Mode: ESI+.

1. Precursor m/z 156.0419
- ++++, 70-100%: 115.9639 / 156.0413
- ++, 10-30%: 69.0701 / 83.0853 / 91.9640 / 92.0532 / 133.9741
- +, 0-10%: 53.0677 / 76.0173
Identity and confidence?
Reads as inorganic or metal-containing ion. A better scan would help confirm this. tR 10.6 min.

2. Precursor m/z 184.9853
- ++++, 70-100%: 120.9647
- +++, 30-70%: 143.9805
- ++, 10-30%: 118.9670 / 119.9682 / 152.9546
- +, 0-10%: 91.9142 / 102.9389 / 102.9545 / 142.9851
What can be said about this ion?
Reads as inorganic or metal-containing ion. tR 10.7 min.

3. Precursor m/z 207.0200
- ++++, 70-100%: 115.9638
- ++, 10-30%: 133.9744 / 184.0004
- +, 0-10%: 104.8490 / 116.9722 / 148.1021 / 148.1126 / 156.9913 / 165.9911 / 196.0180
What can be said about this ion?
Reads as inorganic or metal-containing ion. A better scan would help confirm this. tR 10.7 min.

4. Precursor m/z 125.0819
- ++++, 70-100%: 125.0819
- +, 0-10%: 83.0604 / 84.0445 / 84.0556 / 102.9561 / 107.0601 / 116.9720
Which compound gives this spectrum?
Tentative composition C5H9N4+. tR 10.7 min.
Fragment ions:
83.0604 C4H7N2+ loss of CH2N2
84.0556 C3H6N3+ loss of C2H3N
125.0819 C5H9N4+ precursor

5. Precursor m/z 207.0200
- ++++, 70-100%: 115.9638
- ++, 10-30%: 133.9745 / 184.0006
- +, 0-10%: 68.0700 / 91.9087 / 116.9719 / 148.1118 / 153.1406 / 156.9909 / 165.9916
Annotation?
Reads as inorganic or metal-containing ion. A better scan would help confirm this. tR 10.9 min.

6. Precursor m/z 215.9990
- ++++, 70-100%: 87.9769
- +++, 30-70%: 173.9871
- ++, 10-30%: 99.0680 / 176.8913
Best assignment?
Reads as inorganic or metal-containing ion. tR 10.9 min.

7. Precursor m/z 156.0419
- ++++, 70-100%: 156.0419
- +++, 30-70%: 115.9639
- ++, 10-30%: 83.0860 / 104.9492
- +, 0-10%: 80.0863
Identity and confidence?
Reads as inorganic or metal-containing ion. A better scan would help confirm this. tR 10.9 min.

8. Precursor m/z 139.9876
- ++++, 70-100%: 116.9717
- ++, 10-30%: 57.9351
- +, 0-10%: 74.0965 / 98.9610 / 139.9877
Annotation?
Reads as inorganic or metal-containing ion. tR 11.0 min.

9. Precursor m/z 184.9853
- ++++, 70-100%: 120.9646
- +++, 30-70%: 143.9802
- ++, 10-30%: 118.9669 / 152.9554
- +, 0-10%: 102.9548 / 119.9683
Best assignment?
Reads as inorganic or metal-containing ion. tR 11.0 min.

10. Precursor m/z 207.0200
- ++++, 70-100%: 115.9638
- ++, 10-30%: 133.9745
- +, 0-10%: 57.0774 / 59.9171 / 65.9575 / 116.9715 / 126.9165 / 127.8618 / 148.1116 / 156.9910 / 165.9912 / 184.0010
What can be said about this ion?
Reads as inorganic or metal-containing ion. A better scan would help confirm this. tR 11.1 min.

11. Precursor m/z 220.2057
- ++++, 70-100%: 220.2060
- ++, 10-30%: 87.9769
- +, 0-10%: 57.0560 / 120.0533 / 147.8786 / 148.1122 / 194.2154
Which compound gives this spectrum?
Tentative composition C15H26N+. A better scan would help confirm this. tR 11.1 min.

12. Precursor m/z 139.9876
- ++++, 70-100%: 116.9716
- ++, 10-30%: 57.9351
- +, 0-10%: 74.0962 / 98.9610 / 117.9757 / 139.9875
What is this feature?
Reads as inorganic or metal-containing ion. tR 11.1 min.

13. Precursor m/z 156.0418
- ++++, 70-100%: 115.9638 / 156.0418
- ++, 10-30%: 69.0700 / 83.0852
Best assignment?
Reads as inorganic or metal-containing ion. A better scan would help confirm this. tR 11.2 min.

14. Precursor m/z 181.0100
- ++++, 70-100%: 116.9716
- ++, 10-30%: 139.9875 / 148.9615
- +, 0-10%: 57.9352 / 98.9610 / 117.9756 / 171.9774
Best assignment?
Reads as inorganic or metal-containing ion. tR 11.2 min.

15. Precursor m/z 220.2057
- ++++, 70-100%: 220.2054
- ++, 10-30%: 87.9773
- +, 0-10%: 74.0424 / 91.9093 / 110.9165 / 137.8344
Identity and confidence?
Tentative composition C15H26N+. A better scan would help confirm this. tR 11.3 min.

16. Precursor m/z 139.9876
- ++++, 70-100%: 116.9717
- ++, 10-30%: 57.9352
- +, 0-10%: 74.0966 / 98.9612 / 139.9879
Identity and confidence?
Reads as inorganic or metal-containing ion. tR 11.3 min.

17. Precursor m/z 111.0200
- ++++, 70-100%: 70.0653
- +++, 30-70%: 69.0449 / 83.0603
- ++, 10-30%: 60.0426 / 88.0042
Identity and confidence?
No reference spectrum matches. No confident formula. tR 11.4 min.

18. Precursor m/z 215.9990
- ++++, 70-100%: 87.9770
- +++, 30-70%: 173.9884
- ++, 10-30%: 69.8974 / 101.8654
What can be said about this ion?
Reads as inorganic or metal-containing ion. tR 11.4 min.

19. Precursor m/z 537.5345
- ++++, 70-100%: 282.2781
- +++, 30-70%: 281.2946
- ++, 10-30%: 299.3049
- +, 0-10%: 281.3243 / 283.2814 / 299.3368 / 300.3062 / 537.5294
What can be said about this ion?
[M+H]+ of C34H68N2O2; a weak lead is N-[2-(hexadecanoylamino)ethyl]hexadecanamide, CCCCCCCCCCCCCCCC(=O)NCCNC(=O)CCCCCCCCCCCCCCC or something close to it. Likely class: Fatty Acyls. tR 11.5 min.
Fragment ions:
281.2946 C18H37N2+
282.2781 C18H36NO+
299.3049 C18H39N2O+
537.5294 C34H69N2O2+ precursor
Ranked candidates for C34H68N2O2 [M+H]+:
N-[2-(hexadecanoylamino)ethyl]hexadecanamide, CCCCCCCCCCCCCCCC(=O)NCCNC(=O)CCCCCCCCCCCCCCC: 68%
none of these: 32%

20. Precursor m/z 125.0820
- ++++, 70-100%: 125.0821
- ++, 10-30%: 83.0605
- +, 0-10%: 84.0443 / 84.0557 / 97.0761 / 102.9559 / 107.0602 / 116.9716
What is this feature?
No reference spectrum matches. No confident formula. Fragments with one fitting formula: 97.0761 C5H9N2+, 84.0557 C3H6N3+, 84.0443 C4H6NO+, 83.0605 C4H7N2+. tR 11.5 min.

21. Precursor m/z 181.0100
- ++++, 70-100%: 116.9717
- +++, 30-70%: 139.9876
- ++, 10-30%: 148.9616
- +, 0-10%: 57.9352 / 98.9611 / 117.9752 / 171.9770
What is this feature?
Reads as inorganic or metal-containing ion. tR 11.6 min.

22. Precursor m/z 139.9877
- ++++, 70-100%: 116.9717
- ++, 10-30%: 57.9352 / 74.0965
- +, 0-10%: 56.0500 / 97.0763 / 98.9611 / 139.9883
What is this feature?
Reads as inorganic or metal-containing ion. A better scan would help confirm this. tR 11.7 min.

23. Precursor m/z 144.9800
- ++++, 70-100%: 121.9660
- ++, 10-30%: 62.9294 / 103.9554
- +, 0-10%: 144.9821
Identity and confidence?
Reads as inorganic or metal-containing ion. A better scan would help confirm this. tR 11.7 min.

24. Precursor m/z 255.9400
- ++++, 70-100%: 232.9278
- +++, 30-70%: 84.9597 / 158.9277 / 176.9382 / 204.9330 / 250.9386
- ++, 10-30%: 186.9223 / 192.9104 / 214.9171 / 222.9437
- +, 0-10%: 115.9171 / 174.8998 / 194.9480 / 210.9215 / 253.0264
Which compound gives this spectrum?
Reads as inorganic or metal-containing ion. tR 12.0 min.

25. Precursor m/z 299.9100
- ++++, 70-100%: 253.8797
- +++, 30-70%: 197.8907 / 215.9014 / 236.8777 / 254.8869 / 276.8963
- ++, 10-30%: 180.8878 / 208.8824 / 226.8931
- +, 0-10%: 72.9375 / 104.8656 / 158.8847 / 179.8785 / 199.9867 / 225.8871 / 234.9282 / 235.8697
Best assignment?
Reads as inorganic or metal-containing ion. tR 12.0 min.

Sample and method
Species: Rattus norvegicus
Mass spectrometer: Q Exactive
Material: cecum
Method: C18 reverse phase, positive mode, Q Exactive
Extract: 50% MeOH
Setting: site NY
Data set: CMI - SEED - Cecum Metabolomics
